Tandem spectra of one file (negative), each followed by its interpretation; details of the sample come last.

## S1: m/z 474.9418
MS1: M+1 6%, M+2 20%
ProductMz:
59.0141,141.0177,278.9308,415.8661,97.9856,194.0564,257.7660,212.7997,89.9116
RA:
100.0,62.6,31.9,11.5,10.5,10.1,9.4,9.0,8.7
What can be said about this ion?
Reads as salt cluster ion (C8H16O13PNa2K2-). Confidence 0.78. Retention time: 88 s. Collision energy 40.

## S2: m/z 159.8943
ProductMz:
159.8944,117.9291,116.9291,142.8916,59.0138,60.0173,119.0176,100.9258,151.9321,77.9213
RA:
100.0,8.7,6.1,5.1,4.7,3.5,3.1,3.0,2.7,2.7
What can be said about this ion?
Reads as inorganic or metal-containing ion. Confidence 0.80. Retention time: 89 s. Collision energy 40.

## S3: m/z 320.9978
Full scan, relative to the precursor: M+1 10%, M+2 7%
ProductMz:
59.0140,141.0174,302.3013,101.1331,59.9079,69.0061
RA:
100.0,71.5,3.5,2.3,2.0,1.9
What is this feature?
Reads as salt cluster ion (C6H12O10PNa2-). Confidence 0.96. Retention time: 89 s. Collision energy 40.

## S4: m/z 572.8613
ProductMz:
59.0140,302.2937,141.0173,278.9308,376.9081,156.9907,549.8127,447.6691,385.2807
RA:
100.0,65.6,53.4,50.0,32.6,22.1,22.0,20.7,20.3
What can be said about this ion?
Reads as salt cluster ion (C8H9O16ClNa6K-). Confidence 0.63. The spectrum may be mixed. Retention time: 90 s. Collision energy 40.

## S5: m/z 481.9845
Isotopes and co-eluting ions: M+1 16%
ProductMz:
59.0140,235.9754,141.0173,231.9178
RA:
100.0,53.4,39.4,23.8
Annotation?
Reads as salt cluster ion (C10H17NO12PNa3K-). Confidence 0.72. Retention time: 90 s. Collision energy 40.

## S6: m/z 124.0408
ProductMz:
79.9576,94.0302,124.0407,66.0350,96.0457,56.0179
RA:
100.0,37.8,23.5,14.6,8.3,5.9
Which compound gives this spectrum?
The ion is C6H6NO2-. Retention time: 91 s. Collision energy 40.

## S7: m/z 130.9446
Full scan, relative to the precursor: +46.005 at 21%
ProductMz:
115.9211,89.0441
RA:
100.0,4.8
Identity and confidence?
Reads as inorganic or metal-containing ion. This scan alone may not settle the call. Confidence 0.78. Retention time: 92 s. Collision energy 40.

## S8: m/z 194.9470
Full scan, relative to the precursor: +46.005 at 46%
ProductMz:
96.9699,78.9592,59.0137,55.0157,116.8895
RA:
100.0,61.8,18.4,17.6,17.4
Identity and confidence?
Reads as salt cluster ion (C2H5O6PK-). Confidence 0.93. Retention time: 93 s. Collision energy 40.

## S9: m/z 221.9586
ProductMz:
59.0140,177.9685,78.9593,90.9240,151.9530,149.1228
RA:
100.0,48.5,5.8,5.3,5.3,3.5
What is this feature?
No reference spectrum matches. No formula scored well. Losses from the precursor: CO2 to 177.9685. The spectrum may be mixed. Retention time: 93 s. Collision energy 40.

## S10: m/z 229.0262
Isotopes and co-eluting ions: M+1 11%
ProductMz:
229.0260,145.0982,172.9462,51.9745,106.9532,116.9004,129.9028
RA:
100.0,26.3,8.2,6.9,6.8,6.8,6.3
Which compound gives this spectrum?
Reads as inorganic or metal-containing ion. Confidence 0.65. Retention time: 94 s. Collision energy 40.

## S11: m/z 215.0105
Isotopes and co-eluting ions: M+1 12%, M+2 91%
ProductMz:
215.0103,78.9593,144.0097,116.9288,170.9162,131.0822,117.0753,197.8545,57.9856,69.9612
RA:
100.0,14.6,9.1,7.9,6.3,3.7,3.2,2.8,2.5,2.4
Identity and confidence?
Best ion formula, uncertain: C10H3N2O4-. Retention time: 95 s. Collision energy 40.

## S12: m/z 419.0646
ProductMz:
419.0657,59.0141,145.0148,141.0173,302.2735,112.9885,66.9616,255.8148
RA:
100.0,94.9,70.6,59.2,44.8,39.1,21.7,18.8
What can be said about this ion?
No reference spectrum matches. No formula scored well. The spectrum may be mixed. Retention time: 96 s. Collision energy 40.

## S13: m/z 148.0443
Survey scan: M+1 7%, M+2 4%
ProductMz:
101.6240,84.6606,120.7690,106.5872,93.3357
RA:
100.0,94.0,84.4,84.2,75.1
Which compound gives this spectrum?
Best ion formula, uncertain: C5H10NO2S-. This scan alone may not settle the call. Much of the strong signal is not assigned to this ion. Retention time: 98 s. Collision energy 40.

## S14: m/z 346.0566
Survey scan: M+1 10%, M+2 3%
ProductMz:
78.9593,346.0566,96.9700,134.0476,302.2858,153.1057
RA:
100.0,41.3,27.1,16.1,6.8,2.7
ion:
O3P- metaphosphate,C10H13N5O7P- (precursor),H2O4P- dihydrogen phosphate,C5H4N5- deprotonated adenine,-,-
Identity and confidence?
[M-H]- of C10H14N5O7P, probably adenosine 5'-monophosphate, Nc1ncnc2c1ncn2C1OC(COP(=O)(O)O)C(O)C1O. Confidence 0.85. Retention time: 99 s. Collision energy 40.
Structure candidates for C10H14N5O7P [M-H]-, most likely first: 85% adenosine 5'-monophosphate, Nc1ncnc2c1ncn2C1OC(COP(=O)(O)O)C(O)C1O; 15% something else

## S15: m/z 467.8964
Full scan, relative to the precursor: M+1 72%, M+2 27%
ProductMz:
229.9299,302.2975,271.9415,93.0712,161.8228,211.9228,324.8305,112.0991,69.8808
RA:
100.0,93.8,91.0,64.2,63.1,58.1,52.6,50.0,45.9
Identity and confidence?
Reads as inorganic or metal-containing ion. Confidence 0.65. Retention time: 99 s. Collision energy 40.

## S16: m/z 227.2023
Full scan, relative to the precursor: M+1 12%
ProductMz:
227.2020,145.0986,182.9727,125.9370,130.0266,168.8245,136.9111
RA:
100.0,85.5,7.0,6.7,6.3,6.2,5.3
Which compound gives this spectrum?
Best ion formula, uncertain: C14H27O2-. This scan alone may not settle the call. Retention time: 99 s. Collision energy 40.

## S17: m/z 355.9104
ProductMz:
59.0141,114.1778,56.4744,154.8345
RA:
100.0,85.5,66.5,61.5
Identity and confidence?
Reads as inorganic or metal-containing ion. This scan alone may not settle the call. Confidence 0.78. Retention time: 99 s. Collision energy 40.

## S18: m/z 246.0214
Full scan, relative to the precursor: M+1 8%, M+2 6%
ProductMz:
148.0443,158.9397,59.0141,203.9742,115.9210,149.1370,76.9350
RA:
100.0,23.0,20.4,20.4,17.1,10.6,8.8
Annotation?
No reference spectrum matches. Ranked ion formulas (unconfirmed): C5H13NO6PS-, score 0.40. Losses from the precursor: C3H6 to 203.9742, H3PO4 to 148.0443. Retention time: 99 s. Collision energy 40.

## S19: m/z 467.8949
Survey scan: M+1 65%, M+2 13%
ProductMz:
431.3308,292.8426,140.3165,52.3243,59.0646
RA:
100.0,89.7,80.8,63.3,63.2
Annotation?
Reads as inorganic or metal-containing ion. This scan alone may not settle the call. Confidence 0.78. Retention time: 100 s. Collision energy 40.

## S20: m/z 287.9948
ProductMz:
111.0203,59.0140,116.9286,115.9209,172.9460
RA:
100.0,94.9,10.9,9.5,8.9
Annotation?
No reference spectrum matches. No formula scored well. The spectrum may be mixed. Retention time: 100 s. Collision energy 40.

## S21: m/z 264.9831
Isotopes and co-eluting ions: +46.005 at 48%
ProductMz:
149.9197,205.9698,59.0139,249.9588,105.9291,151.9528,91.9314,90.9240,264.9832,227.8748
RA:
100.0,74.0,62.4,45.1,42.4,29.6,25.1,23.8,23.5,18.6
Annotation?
Reads as inorganic or metal-containing ion. Confidence 0.80. Retention time: 101 s. Collision energy 40.

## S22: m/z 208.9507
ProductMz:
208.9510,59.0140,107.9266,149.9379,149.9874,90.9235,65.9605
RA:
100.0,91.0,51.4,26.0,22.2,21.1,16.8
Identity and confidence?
Reads as inorganic or metal-containing ion. Confidence 0.80. Retention time: 101 s. Collision energy 40.

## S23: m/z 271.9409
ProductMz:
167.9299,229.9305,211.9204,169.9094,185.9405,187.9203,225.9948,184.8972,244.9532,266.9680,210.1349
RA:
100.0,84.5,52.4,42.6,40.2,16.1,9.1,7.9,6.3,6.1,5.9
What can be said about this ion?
Reads as inorganic or metal-containing ion. Confidence 0.80. Retention time: 103 s. Collision energy 40.

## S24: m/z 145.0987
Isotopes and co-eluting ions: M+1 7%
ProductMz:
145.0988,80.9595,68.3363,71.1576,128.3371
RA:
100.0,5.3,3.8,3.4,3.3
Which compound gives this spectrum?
Best ion formula, uncertain: C6H13N2O2-. This scan alone may not settle the call. Retention time: 104 s. Collision energy 40.

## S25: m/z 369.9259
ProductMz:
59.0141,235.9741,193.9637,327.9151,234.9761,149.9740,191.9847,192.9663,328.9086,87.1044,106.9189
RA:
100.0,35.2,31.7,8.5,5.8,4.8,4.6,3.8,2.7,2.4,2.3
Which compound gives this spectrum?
Reads as inorganic or metal-containing ion. Confidence 0.80. Retention time: 104 s. Collision energy 40.

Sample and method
Source: Mus musculus
Mass spectrometer: Thermo Q Exactive HF hybrid Orbitrap
Study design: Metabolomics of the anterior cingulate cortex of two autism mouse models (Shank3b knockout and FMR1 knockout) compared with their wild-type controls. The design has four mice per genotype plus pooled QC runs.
Material: anterior cingulate cortex
Genotype: FMR1 knockout
Sample: sample source: Anterior Cingulate Cortex; chromatography: Reversed phase; Thermo Hypersil GOLD aQ (100 x 2.1mm,1.9um); treatment: KO
Project: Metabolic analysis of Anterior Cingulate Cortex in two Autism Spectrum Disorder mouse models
